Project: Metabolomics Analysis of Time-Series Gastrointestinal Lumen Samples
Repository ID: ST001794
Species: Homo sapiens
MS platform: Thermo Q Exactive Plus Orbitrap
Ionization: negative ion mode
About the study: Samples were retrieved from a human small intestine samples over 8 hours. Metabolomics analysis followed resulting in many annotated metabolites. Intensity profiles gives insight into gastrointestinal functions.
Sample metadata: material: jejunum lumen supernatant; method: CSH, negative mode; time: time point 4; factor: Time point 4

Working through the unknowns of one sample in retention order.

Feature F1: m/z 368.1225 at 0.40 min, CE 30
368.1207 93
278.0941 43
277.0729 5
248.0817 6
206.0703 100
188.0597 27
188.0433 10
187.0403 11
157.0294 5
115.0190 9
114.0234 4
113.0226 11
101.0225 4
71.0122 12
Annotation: Neutral losses: C6H10O5 to 206.0703, C6H12O6 to 188.0597. Formula: undetermined. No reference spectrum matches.

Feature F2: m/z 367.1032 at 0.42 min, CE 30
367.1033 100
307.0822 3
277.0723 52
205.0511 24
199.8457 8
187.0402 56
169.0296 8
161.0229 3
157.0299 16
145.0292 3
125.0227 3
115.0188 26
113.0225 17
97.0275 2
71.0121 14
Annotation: Composition C17H19O9-; not identified further. This scan alone may not settle the call.

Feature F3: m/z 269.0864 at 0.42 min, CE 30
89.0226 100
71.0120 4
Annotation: Neutral losses: C6H12O6 to 89.0226. Tentative formulas, best first: C10H13N4O5- (score 0.09, explains 74%). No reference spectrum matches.
